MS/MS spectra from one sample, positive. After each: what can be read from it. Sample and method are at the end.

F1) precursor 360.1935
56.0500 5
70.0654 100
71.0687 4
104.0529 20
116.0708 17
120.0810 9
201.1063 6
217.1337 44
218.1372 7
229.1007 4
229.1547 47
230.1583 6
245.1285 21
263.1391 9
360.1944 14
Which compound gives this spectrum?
C16H30N3O4S+; most likely C16H29N3O4S as [M+H]+. No structure assigned. Estimated probability 0.87. RT = 3.6 min.
Peak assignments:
  56.0500 C3H6N+
  70.0654 C4H8N+
  104.0529 C4H10NS+
  116.0708 C5H10NO2+
  120.0810 C8H10N+
  201.1063 C9H17N2OS+ (C7H13NO3 lost)
  217.1337 C13H17N2O+ (C3H13NO3S lost)
  229.1007 C10H17N2O2S+ (C6H13NO2 lost)
  229.1547 C11H21N2O3+ (C5H9NOS lost)
  245.1285 C14H17N2O2+ (C2H13NO2S lost)
  263.1391 C14H19N2O3+ (C2H11NOS lost)
  360.1944 C16H30N3O4S+ precursor
Structure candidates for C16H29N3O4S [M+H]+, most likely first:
  20% Met-Pro-Leu, CSCCC(N)C(=O)N1CCCC1C(=O)NC(CC(C)C)C(=O)O
  17% Met-Pro-Ile, CCC(C)C(NC(=O)C1CCCN1C(=O)C(N)CCSC)C(=O)O
  63% something else

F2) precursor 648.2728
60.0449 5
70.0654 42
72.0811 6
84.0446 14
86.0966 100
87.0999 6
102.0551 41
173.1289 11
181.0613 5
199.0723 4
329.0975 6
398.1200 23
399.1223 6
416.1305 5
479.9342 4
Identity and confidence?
C26H42N5O14+; most likely C26H41N5O14 as [M+H]+. No structure assigned. Estimated probability 0.74. RT = 3.7 min.
Peak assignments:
  60.0449 C2H6NO+
  70.0654 C4H8N+
  72.0811 C4H10N+
  84.0446 C4H6NO+
  86.0966 C5H12N+
  102.0551 C4H8NO2+
  173.1289 C8H17N2O2+
  181.0613 C8H9N2O3+
  199.0723 C8H11N2O4+
  398.1200 C16H20N3O9+
  416.1305 C16H22N3O10+

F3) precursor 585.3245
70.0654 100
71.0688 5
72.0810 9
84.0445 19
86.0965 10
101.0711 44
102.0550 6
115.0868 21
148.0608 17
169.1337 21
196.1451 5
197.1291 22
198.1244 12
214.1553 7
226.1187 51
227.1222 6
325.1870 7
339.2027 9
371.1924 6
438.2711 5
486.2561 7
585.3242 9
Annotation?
[M+H]+ of C26H44N6O9; a weak lead is CC(C)CC(NC(=O)C(CCC(N)=O)NC(=O)C1CCCN1C(=O)C(N)C(C)C)C(=O)NC(CCC(=O)O)C(=O)O or something close to it. Estimated probability 0.52. RT = 3.4 min.
Peak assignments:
  70.0654 C4H8N+
  72.0810 C4H10N+
  84.0445 C4H6NO+
  86.0965 C5H12N+
  101.0711 C4H9N2O+
  102.0550 C4H8NO2+
  115.0868 C5H11N2O+
  148.0608 C5H10NO4+
  169.1337 C9H17N2O+
  196.1451 C10H18N3O+
  197.1291 C10H17N2O2+
  198.1244 C9H16N3O2+
  214.1553 C10H20N3O2+
  226.1187 C10H16N3O3+
  371.1924 C16H27N4O6+
  486.2561 C21H36N5O8+ (C5H9NO lost)
  585.3242 C26H45N6O9+ precursor
Structure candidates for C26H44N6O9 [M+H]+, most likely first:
  36% CC(C)CC(NC(=O)C(CCC(N)=O)NC(=O)C1CCCN1C(=O)C(N)C(C)C)C(=O)NC(CCC(=O)O)C(=O)O
  64% something else

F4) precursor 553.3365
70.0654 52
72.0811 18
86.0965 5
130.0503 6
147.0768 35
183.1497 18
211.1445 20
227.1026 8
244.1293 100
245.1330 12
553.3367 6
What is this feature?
[M+H]+ of C26H44N6O7; a weak lead is CC(C)CC(N)C(=O)N1CCCC1C(=O)NC(C(=O)N1CCCC1C(=O)NC(CCC(N)=O)C(=O)O)C(C)C or something close to it. Estimated probability 0.55. RT = 3.4 min.
Peak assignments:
  70.0654 C4H8N+
  72.0811 C4H10N+
  86.0965 C5H12N+
  130.0503 C5H8NO3+
  147.0768 C5H11N2O3+
  183.1497 C10H19N2O+
  211.1445 C11H19N2O2+
  227.1026 C10H15N2O4+
  244.1293 C10H18N3O4+
  553.3367 C26H45N6O7+ precursor
Structure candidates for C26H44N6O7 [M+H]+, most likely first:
  55% CC(C)CC(N)C(=O)N1CCCC1C(=O)NC(C(=O)N1CCCC1C(=O)NC(CCC(N)=O)C(=O)O)C(C)C
  45% something else

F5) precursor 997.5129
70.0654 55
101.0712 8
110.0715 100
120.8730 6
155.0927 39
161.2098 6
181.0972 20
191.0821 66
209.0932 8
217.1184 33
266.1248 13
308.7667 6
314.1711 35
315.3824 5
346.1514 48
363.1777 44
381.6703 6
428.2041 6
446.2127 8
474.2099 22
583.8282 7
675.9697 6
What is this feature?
C46H69N12O13+; most likely C46H68N12O13 as [M+H]+. No structure assigned. Estimated probability 0.74. RT = 3.5 min.
Peak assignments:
  70.0654 C4H8N+
  101.0712 C4H9N2O+
  110.0715 C5H8N3+
  155.0927 C6H11N4O+
  181.0972 C9H13N2O2+
  191.0821 C10H11N2O2+
  209.0932 C10H13N2O3+
  217.1184 C9H17N2O4+
  314.1711 C14H24N3O5+

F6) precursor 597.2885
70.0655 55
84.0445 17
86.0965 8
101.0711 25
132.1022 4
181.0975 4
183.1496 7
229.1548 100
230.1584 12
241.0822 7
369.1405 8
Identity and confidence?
C26H41N6O10+; most likely C26H40N6O10 as [M+H]+. No structure assigned. Estimated probability 0.82. RT = 3.5 min.
Peak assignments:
  70.0655 C4H8N+
  84.0445 C4H6NO+
  86.0965 C5H12N+
  101.0711 C4H9N2O+
  132.1022 C6H14NO2+
  181.0975 C9H13N2O2+
  183.1496 C10H19N2O+
  229.1548 C11H21N2O3+
  241.0822 C10H13N2O5+
  369.1405 C15H21N4O7+

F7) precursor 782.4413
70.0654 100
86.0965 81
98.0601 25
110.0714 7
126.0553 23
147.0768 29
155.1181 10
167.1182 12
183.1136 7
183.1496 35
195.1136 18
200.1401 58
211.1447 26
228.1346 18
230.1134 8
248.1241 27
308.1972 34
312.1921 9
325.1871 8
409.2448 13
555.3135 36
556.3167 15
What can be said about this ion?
[M+H]+ of C35H59N9O11; a weak lead is CCC(C)C(NC(=O)C(N)CC(N)=O)C(=O)N1CCCC1C(=O)N1CCCC1C(=O)NC(CC(C)C)C(=O)NC(C(=O)NC(CCC(N)=O)C(=O)O)C(C)O or something close to it. Likely class: Polypeptides. Estimated probability 0.51. RT = 3.7 min.
Peak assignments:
  70.0654 C4H8N+
  86.0965 C5H12N+
  98.0601 C5H8NO+
  110.0714 C5H8N3+
  126.0553 C6H8NO2+
  147.0768 C5H11N2O3+
  155.1181 C8H15N2O+
  167.1182 C9H15N2O+
  183.1136 C9H15N2O2+
  183.1496 C10H19N2O+
  195.1136 C10H15N2O2+
  200.1401 C9H18N3O2+
  211.1447 C11H19N2O2+
  228.1346 C10H18N3O3+
  230.1134 C9H16N3O4+
  248.1241 C9H18N3O5+
  308.1972 C16H26N3O3+
  312.1921 C15H26N3O4+
Structure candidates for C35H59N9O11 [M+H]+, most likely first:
  10% CCC(C)C(NC(=O)C(N)CC(N)=O)C(=O)N1CCCC1C(=O)N1CCCC1C(=O)NC(CC(C)C)C(=O)NC(C(=O)NC(CCC(N)=O)C(=O)O)C(C)O
  90% something else

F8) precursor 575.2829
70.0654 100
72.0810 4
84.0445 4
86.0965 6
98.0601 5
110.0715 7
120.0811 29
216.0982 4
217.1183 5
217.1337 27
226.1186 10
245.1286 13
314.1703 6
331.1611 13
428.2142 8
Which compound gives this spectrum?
[M+H]+ of C27H38N6O8; a weak lead is NC(=O)CCC(NC(=O)C1CCCN1C(=O)C1CCCN1C(=O)C(N)Cc1ccccc1)C(=O)NC(CO)C(=O)O or something close to it. Likely class: Polypeptides. Estimated probability 0.51. RT = 3.4 min.
Peak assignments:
  70.0654 C4H8N+
  72.0810 C4H10N+
  84.0445 C4H6NO+
  86.0965 C5H12N+
  98.0601 C5H8NO+
  110.0715 C5H8N3+
  120.0811 C8H10N+
  216.0982 C8H14N3O4+
  217.1183 C9H17N2O4+
  217.1337 C13H17N2O+
  226.1186 C10H16N3O3+
  245.1286 C14H17N2O2+
  331.1611 C13H23N4O6+
  428.2142 C18H30N5O7+ (C9H9NO lost)
Structure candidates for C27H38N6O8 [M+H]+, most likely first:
  51% NC(=O)CCC(NC(=O)C1CCCN1C(=O)C1CCCN1C(=O)C(N)Cc1ccccc1)C(=O)NC(CO)C(=O)O
  49% something else

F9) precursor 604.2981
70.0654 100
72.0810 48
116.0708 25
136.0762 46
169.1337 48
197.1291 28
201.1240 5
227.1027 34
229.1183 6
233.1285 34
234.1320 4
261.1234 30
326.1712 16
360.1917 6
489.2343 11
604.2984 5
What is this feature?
[M+H]+ of C29H41N5O9; probably beta-casochemotide-1, CC(C)C(NC(=O)C1CCCN1C(=O)C(N)Cc1ccc(O)cc1)C(=O)NC(CCC(=O)O)C(=O)N1CCCC1C(=O)O or a near isomer. Likely class: Polypeptides. Estimated probability 0.77. RT = 3.4 min.
Peak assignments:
  70.0654 C4H8N+
  72.0810 C4H10N+
  116.0708 C5H10NO2+
  136.0762 C8H10NO+
  169.1337 C9H17N2O+
  197.1291 C10H17N2O2+
  201.1240 C9H17N2O3+
  227.1027 C10H15N2O4+
  229.1183 C10H17N2O4+
  233.1285 C13H17N2O2+
  261.1234 C14H17N2O3+
  326.1712 C15H24N3O5+
  360.1917 C19H26N3O4+
  489.2343 C24H33N4O7+ (C5H9NO2 lost)
  604.2984 C29H42N5O9+ precursor
Structure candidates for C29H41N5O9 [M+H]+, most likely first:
  77% beta-casochemotide-1, CC(C)C(NC(=O)C1CCCN1C(=O)C(N)Cc1ccc(O)cc1)C(=O)NC(CCC(=O)O)C(=O)N1CCCC1C(=O)O
  23% something else

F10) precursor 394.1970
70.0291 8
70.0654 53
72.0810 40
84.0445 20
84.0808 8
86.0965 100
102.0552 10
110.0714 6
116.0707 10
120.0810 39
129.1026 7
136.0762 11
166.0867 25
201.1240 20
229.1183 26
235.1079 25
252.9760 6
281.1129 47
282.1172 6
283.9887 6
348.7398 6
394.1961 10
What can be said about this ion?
C19H28N3O6+; most likely C19H27N3O6 as [M+H]+. No structure assigned. Estimated probability 0.96. RT = 3.6 min.
Peak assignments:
  70.0291 C3H4NO+
  70.0654 C4H8N+
  72.0810 C4H10N+
  84.0445 C4H6NO+
  84.0808 C5H10N+
  86.0965 C5H12N+
  102.0552 C4H8NO2+
  110.0714 C5H8N3+
  116.0707 C5H10NO2+
  120.0810 C8H10N+
  129.1026 C6H13N2O+
  136.0762 C8H10NO+
  166.0867 C9H12NO2+
  201.1240 C9H17N2O3+ (C10H11NO3 lost)
  229.1183 C10H17N2O4+ (C9H11NO2 lost)
  235.1079 C12H15N2O3+ (C7H13NO3 lost)
  281.1129 C13H17N2O5+ (C6H11NO lost)
  394.1961 C19H28N3O6+ precursor
Structure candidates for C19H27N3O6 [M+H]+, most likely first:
  20% Ile-Asp-Phe, CCC(C)C(N)C(=O)NC(CC(=O)O)C(=O)NC(Cc1ccccc1)C(=O)O
  11% Leu-Asp-Phe, CC(C)CC(N)C(=O)NC(CC(=O)O)C(=O)NC(Cc1ccccc1)C(=O)O
  69% something else

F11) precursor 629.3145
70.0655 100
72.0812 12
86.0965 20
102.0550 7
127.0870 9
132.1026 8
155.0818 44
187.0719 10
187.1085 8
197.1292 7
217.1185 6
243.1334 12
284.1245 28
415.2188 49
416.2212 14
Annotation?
C27H45N6O11+; most likely C27H44N6O11 as [M+H]+. No structure assigned. Estimated probability 0.76. RT = 3.7 min.
Peak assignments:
  70.0655 C4H8N+
  72.0812 C4H10N+
  86.0965 C5H12N+
  102.0550 C4H8NO2+
  127.0870 C6H11N2O+
  132.1026 C6H14NO2+
  155.0818 C7H11N2O2+
  187.0719 C7H11N2O4+
  187.1085 C8H15N2O3+
  197.1292 C10H17N2O2+
  217.1185 C9H17N2O4+
  284.1245 C12H18N3O5+

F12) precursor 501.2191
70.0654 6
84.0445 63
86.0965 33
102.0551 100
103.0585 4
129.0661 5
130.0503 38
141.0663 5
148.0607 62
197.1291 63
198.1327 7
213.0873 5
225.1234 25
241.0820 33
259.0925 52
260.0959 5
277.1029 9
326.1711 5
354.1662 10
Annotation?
C21H33N4O10+; most likely C21H32N4O10 as [M+H]+. No structure assigned. Estimated probability 0.88. RT = 3.4 min.
Peak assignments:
  70.0654 C4H8N+
  84.0445 C4H6NO+
  86.0965 C5H12N+
  102.0551 C4H8NO2+
  129.0661 C5H9N2O2+
  130.0503 C5H8NO3+
  141.0663 C6H9N2O2+
  148.0607 C5H10NO4+
  197.1291 C10H17N2O2+
  213.0873 C9H13N2O4+
  225.1234 C11H17N2O3+
  241.0820 C10H13N2O5+
  259.0925 C10H15N2O6+
  277.1029 C10H17N2O7+
  326.1711 C15H24N3O5+ (C6H9NO5 lost)
  354.1662 C16H24N3O6+ (C5H9NO4 lost)
Structure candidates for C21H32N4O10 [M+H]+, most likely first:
  13% CC(C)CC(NC(=O)C1CCC(=O)N1)C(=O)NC(CCC(=O)O)C(=O)NC(CCC(=O)O)C(=O)O (in silico)
  5% CCC(C)C(NC(=O)C1CCC(=O)N1)C(=O)NC(CCC(=O)O)C(=O)NC(CCC(=O)O)C(=O)O (in silico)
  82% something else

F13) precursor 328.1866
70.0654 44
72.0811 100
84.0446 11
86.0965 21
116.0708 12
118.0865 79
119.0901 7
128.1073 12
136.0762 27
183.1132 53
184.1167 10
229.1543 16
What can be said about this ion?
C15H26N3O5+; most likely C15H25N3O5 as [M+H]+. No structure assigned. Estimated probability 0.88. RT = 3.5 min.
Peak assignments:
  70.0654 C4H8N+
  72.0811 C4H10N+
  84.0446 C4H6NO+
  86.0965 C5H12N+
  116.0708 C5H10NO2+
  118.0865 C5H12NO2+
  128.1073 C7H14NO+
  136.0762 C8H10NO+ (C7H16N2O4 lost)
  183.1132 C9H15N2O2+ (C6H11NO3 lost)
  229.1543 C11H21N2O3+ (C4H5NO2 lost)
Structure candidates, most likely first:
  16% CC(C)C(NC(=O)C(NC(=O)C1CCC(=O)N1)C(C)C)C(=O)O as [M+H]+ (in silico)
  10% Glu-Val-Val, CC(C)C(NC(=O)C(NC(=O)C(N)CCC(=O)O)C(C)C)C(=O)O as [M+H-H2O]+
  74% something else

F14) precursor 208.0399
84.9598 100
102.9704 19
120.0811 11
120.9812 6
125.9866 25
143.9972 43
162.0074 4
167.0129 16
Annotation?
Reads as calcium adduct ion (CaC7H10N3O2+). Estimated probability 0.80. RT = 3.5 min

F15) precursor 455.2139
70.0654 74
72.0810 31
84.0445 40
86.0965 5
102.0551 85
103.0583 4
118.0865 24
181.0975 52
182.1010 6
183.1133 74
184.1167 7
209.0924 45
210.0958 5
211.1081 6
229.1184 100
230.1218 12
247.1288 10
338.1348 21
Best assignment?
C20H31N4O8+; most likely C20H30N4O8 as [M+H]+. No structure assigned. Likely class: Polypeptides. Estimated probability 0.87. RT = 3.5 min.
Peak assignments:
  70.0654 C4H8N+
  72.0810 C4H10N+
  84.0445 C4H6NO+
  86.0965 C5H12N+
  102.0551 C4H8NO2+
  118.0865 C5H12NO2+
  181.0975 C9H13N2O2+
  183.1133 C9H15N2O2+
  209.0924 C10H13N2O3+
  211.1081 C10H15N2O3+
  229.1184 C10H17N2O4+
  247.1288 C10H19N2O5+
  338.1348 C15H20N3O6+ (C5H11NO2 lost)
Structure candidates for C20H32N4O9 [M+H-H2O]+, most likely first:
  10% CC(C)C(NC(=O)C(CCC(=O)O)NC(=O)C1CCCN1C(=O)C(N)CCC(=O)O)C(=O)O (in silico)
  90% something else

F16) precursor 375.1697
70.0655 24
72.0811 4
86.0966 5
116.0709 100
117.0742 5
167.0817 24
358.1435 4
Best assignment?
C15H27N4O5S+; most likely C15H26N4O5S as [M+H]+. No structure assigned. Estimated probability 0.87. RT = 3.6 min.
Peak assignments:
  70.0655 C4H8N+
  72.0811 C4H10N+
  86.0966 C5H12N+
  116.0709 C5H10NO2+
  167.0817 C8H11N2O2+
  358.1435 C15H24N3O5S+ (NH3 lost)
Structure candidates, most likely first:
  15% Gln-Met-Pro, CSCCC(NC(=O)C(N)CCC(N)=O)C(=O)N1CCCC1C(=O)O as [M+H]+
  11% CSCCC(NC(=O)C1CCC(=O)N1)C(=O)N1CCCC1C(=O)O as [M+NH4]+ (in silico)
  74% something else

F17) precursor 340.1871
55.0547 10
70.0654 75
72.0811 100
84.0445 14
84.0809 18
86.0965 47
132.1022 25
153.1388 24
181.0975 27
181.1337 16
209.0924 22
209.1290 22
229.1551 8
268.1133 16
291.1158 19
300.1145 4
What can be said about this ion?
Tentative composition C16H26N3O5+. Estimated probability 0.60. RT = 3.6 min.
Peak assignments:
  55.0547 C4H7+
  70.0654 C4H8N+
  72.0811 C4H10N+
  84.0445 C4H6NO+
  84.0809 C5H10N+
  86.0965 C5H12N+
  132.1022 C6H14NO2+
  153.1388 C9H17N2+ (C7H9NO5 lost)
  181.0975 C9H13N2O2+ (C7H13NO3 lost)
  181.1337 C10H17N2O+ (C6H9NO4 lost)
  209.0924 C10H13N2O3+ (C6H13NO2 lost)
  209.1290 C11H17N2O2+ (C5H9NO3 lost)
  229.1551 C11H21N2O3+ (C5H5NO2 lost)

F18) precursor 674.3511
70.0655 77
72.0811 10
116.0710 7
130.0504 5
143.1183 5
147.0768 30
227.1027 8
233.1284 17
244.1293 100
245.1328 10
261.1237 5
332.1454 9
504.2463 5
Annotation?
[M+H]+ of C32H47N7O9; a weak lead is CC(N)C(=O)NC(C(=O)N1CCCC1C(=O)NC(Cc1ccc(O)cc1)C(=O)N1CCCC1C(=O)NC(CCC(N)=O)C(=O)O)C(C)C or something close to it. Likely class: Carboxylic acids and derivatives. Estimated probability 0.55. RT = 3.5 min.
Peak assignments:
  70.0655 C4H8N+
  72.0811 C4H10N+
  116.0710 C5H10NO2+
  130.0504 C5H8NO3+
  143.1183 C7H15N2O+
  147.0768 C5H11N2O3+
  227.1027 C10H15N2O4+
  233.1284 C13H17N2O2+
  244.1293 C10H18N3O4+
  261.1237 C14H17N2O3+
  332.1454 C13H22N3O7+
  504.2463 C24H34N5O7+ (C8H14N2O2 lost)
Structure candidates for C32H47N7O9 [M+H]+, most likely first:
  55% CC(N)C(=O)NC(C(=O)N1CCCC1C(=O)NC(Cc1ccc(O)cc1)C(=O)N1CCCC1C(=O)NC(CCC(N)=O)C(=O)O)C(C)C
  45% something else

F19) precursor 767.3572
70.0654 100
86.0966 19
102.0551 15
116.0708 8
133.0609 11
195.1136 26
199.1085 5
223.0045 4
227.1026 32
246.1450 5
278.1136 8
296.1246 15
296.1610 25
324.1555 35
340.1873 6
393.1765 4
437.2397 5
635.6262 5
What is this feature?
Tentative composition C33H51N8O13+. Estimated probability 0.66. RT = 3.5 min.
Peak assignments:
  70.0654 C4H8N+
  86.0966 C5H12N+
  102.0551 C4H8NO2+
  116.0708 C5H10NO2+
  133.0609 C4H9N2O3+
  195.1136 C10H15N2O2+
  199.1085 C9H15N2O3+
  227.1026 C10H15N2O4+
  246.1450 C10H20N3O4+
  278.1136 C13H16N3O4+
  296.1246 C13H18N3O5+
  296.1610 C14H22N3O4+
  324.1555 C15H22N3O5+
  340.1873 C16H26N3O5+

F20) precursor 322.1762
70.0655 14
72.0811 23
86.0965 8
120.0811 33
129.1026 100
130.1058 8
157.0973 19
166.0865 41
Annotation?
[M+H]+ of C16H23N3O4; a weak lead is Val-Gly-Phe, CC(C)C(N)C(=O)NCC(=O)NC(Cc1ccccc1)C(=O)O or something close to it. Likely class: Polypeptides. Estimated probability 0.68. RT = 3.6 min.
Peak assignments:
  70.0655 C4H8N+
  72.0811 C4H10N+
  86.0965 C5H12N+
  120.0811 C8H10N+
  129.1026 C6H13N2O+ (C10H11NO3 lost)
  157.0973 C7H13N2O2+ (C9H11NO2 lost)
  166.0865 C9H12NO2+ (C7H12N2O2 lost)
Structure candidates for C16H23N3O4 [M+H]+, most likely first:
  68% Val-Gly-Phe, CC(C)C(N)C(=O)NCC(=O)NC(Cc1ccccc1)C(=O)O
  32% something else

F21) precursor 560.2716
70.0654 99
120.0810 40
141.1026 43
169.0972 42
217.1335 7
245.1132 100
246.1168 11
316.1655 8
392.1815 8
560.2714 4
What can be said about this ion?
[M+H]+ of C27H37N5O8; probably CC(N)C(=O)N1CCCC1C(=O)NC(Cc1ccccc1)C(=O)N1CCCC1C(=O)NC(CCC(=O)O)C(=O)O or a near isomer. Estimated probability 0.76. RT = 3.6 min.
Peak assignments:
  70.0654 C4H8N+
  120.0810 C8H10N+
  141.1026 C7H13N2O+
  169.0972 C8H13N2O2+
  217.1335 C13H17N2O+
  245.1132 C10H17N2O5+
  316.1655 C17H22N3O3+
  392.1815 C19H26N3O6+ (C8H12N2O2 lost)
  560.2714 C27H38N5O8+ precursor
Structure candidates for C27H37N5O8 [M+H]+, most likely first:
  76% CC(N)C(=O)N1CCCC1C(=O)NC(Cc1ccccc1)C(=O)N1CCCC1C(=O)NC(CCC(=O)O)C(=O)O
  24% something else

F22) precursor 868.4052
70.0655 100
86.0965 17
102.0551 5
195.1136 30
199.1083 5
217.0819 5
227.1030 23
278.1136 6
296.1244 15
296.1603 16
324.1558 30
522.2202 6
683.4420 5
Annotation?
C37H58N9O15+; most likely C37H57N9O15 as [M+H]+. No structure assigned. Estimated probability 0.84. RT = 3.7 min.
Peak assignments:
  70.0655 C4H8N+
  86.0965 C5H12N+
  102.0551 C4H8NO2+
  195.1136 C10H15N2O2+
  199.1083 C9H15N2O3+
  217.0819 C8H13N2O5+
  227.1030 C10H15N2O4+
  278.1136 C13H16N3O4+
  296.1244 C13H18N3O5+
  296.1603 C14H22N3O4+
  324.1558 C15H22N3O5+

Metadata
Organism or sample type: Staphylococcus aureus
Mass spectrometer: Q Exactive
Preparation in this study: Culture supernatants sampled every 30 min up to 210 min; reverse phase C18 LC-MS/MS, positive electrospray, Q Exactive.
Sample: material: culture supernatant; time: 210 min; medium: RPMI + 10% LB; method: C18 reverse phase, positive mode, Q Exactive
Study: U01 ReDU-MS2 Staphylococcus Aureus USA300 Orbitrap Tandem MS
